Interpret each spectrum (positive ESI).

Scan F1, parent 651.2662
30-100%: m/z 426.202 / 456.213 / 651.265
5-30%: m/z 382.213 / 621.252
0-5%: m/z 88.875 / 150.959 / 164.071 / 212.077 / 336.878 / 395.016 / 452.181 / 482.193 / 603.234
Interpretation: Best ion formula, uncertain: C33H39N4O10+. A better scan would help confirm this. Retention 4.7 min.

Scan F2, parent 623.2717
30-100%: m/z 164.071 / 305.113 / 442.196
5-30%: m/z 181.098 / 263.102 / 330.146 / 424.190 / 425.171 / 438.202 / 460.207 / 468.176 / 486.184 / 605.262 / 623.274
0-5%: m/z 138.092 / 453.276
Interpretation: Mass differences fit H2O to 605.262. Fragment formulas: 468.176 C24H26N3O7+, 305.113 C15H17N2O5+, 164.071 C9H10NO2+. Best ion formula, uncertain: C32H39N4O9+. Retention 4.7 min.

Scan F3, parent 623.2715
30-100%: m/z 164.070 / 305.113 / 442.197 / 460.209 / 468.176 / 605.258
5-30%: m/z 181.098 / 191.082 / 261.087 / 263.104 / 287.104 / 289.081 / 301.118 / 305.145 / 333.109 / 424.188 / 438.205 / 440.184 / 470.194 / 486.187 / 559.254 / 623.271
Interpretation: Peaks explained: 468.176 C24H26N3O7+, 442.197 C23H28N3O6+, 305.113 C15H17N2O5+. C32H39N4O9+; most likely C32H38N4O9 as [M+H]+. No structure assigned. Retention 4.6 min.

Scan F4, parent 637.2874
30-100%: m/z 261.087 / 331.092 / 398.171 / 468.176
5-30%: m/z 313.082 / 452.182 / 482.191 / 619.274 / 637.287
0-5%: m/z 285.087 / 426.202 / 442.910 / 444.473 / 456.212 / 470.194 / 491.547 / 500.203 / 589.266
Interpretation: Candidate ion formulas, none certain: C33H41N4O9+, score 0.26. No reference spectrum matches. Retention 4.9 min.

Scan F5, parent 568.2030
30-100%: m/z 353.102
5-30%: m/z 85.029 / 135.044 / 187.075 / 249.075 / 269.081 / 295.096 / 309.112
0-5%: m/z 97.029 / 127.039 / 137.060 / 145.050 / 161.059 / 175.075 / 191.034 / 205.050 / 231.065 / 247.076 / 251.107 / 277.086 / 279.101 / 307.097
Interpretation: Fragments: 249.075 C13H13O5+, 135.044 C8H7O2+. Ion formula C26H34NO13+; adduct and structure open. Some main peaks are unassigned, so the spectrum may be mixed. Retention 4.7 min.

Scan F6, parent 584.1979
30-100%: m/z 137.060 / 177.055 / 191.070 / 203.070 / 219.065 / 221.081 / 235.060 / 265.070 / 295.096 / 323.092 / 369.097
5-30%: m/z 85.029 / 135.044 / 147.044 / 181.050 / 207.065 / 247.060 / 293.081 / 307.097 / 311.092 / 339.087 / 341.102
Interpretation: Peaks explained: 235.060 C12H11O5+, 221.081 C12H13O4+, 219.065 C12H11O4+, 203.070 C12H11O3+, 177.055 C10H9O3+, 137.060 C8H9O2+. C26H34NO14+; most likely C26H30O14 as [M+NH4]+. No structure assigned. Retention 4.7 min.

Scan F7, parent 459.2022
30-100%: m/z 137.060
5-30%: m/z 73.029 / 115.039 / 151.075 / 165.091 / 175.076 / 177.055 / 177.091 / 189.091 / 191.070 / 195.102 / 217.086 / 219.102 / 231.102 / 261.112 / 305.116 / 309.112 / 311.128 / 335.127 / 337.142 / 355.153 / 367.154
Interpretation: Fragment formulas: 195.102 C11H15O3+, 137.060 C8H9O2+. Best ion formula, uncertain: C25H31O8+. Retention 4.8 min.

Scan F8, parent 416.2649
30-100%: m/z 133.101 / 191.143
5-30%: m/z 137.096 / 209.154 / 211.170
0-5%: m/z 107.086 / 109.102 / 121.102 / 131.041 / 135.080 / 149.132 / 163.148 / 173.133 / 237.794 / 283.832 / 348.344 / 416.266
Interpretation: C21H38NO7+; most likely C21H34O7 as [M+NH4]+. No structure assigned. Retention 4.8 min.

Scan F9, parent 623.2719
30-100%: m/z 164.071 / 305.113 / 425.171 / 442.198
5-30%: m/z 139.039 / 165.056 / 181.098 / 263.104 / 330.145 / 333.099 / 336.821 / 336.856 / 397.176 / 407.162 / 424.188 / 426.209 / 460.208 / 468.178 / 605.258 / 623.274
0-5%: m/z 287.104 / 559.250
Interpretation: Fragment formulas: 442.198 C23H28N3O6+, 425.171 C23H25N2O6+, 305.113 C15H17N2O5+, 164.071 C9H10NO2+. Best ion formula, uncertain: C32H39N4O9+. Retention 4.8 min.

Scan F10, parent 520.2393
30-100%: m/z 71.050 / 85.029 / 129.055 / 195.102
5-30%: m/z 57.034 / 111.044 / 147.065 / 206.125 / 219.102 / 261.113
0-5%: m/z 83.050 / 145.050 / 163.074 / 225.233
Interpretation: Fragment formulas: 195.102 C11H15O3+, 85.029 C4H5O2+. Tentatively C=CCc1cc(OC)c(OC2OC(COC3OC(C)C(O)C(O)C3O)C(O)C(O)C2O)c(OC)c1 or a related isomer (C23H34O12, [M+NH4]+). Class: Organooxygen compounds. Retention 4.8 min.
Ranked candidates for C23H34O12 [M+NH4]+: C=CCc1cc(OC)c(OC2OC(COC3OC(C)C(O)C(O)C3O)C(O)C(O)C2O)c(OC)c1 (0.38); not listed (0.62)

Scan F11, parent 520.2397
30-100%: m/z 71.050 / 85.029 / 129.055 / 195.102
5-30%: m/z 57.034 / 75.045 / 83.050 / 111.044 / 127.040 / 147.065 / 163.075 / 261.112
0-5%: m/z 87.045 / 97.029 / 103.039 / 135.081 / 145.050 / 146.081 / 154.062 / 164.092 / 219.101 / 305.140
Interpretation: Assigned ions: 195.102 C11H15O3+, 147.065 C6H11O4+, 129.055 C6H9O3+, 85.029 C4H5O2+, 83.050 C5H7O+, 71.050 C4H7O+. Tentatively C=CCc1cc(OC)c(OC2OC(COC3OC(C)C(O)C(O)C3O)C(O)C(O)C2O)c(OC)c1 or a related isomer (C23H34O12, [M+NH4]+). Retention 4.7 min.
Ranked candidates for C23H34O12 [M+NH4]+: C=CCc1cc(OC)c(OC2OC(COC3OC(C)C(O)C(O)C3O)C(O)C(O)C2O)c(OC)c1 (0.38); not listed (0.62)

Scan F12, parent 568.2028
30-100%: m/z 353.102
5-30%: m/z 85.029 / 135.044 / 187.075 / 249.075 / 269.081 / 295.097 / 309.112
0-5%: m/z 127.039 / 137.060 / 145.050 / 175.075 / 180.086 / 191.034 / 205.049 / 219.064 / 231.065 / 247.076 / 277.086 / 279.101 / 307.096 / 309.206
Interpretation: Assigned ions: 309.112 C19H17O4+, 295.097 C18H15O4+, 269.081 C16H13O4+, 249.075 C13H13O5+, 187.075 C12H11O2+, 135.044 C8H7O2+. Ion formula C26H34NO13+; adduct and structure open. Some main peaks are unassigned, so the spectrum may be mixed. Retention 4.7 min.

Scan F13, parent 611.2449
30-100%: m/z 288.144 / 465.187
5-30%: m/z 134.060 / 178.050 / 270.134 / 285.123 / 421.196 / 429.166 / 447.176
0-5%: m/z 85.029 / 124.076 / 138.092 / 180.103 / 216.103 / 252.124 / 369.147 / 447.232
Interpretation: Mass differences fit C6H10O4 to 465.187. Candidate ion formulas, none certain: C28H39N2O13+, score 0.29. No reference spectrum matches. Retention 4.9 min.

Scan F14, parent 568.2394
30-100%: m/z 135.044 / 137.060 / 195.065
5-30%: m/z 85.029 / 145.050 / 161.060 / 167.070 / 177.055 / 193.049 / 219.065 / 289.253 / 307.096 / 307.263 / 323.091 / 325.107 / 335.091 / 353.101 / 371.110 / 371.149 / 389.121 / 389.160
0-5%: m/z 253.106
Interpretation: Fragment formulas: 371.149 C21H23O6+, 195.065 C10H11O4+, 137.060 C8H9O2+, 135.044 C8H7O2+. Best ion formula, uncertain: C27H38NO12+. Retention 4.9 min.
Ranked candidates for C27H34O12 [M+NH4]+: COc1ccc(CC2(O)C(=O)OCC2Cc2ccc(OC)c(OC3OC(CO)C(O)C(O)C3O)c2)cc1OC (0.07); COc1cc(CC2C(=O)OCC2Cc2cc(OC)c(O)c(OC)c2)ccc1OC1OC(CO)C(O)C(O)C1O (in silico) (0.04); not listed (0.89)

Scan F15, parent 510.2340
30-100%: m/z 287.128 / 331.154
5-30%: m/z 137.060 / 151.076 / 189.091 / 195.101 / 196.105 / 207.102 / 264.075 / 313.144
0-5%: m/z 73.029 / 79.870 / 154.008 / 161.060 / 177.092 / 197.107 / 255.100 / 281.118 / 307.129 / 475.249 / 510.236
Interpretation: Fragments: 331.154 C19H23O5+, 313.144 C19H21O4+, 287.128 C17H19O4+. Tentatively COc1cc(C2Oc3c(OC)cc(CCCO)cc3C2COC2OCC(O)C(O)C2O)ccc1O or a related isomer (C25H32O10, [M+NH4]+). Retention 4.7 min.
Ranked candidates for C25H32O10 [M+NH4]+: COc1cc(C2Oc3c(OC)cc(CCCO)cc3C2COC2OCC(O)C(O)C2O)ccc1O (0.09); COc1cc(C2Oc3c(OC)cc(CCCO)cc3C2COC2OC(CO)C(O)C2O)ccc1O (0.03); not listed (0.88)

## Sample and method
Species: Sequoiadendron giganteum
Instrument: Orbitrap Fusion
Material: leaf
Setting: botanical garden, adult live plants
Data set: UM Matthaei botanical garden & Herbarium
Tags: Plant peptides
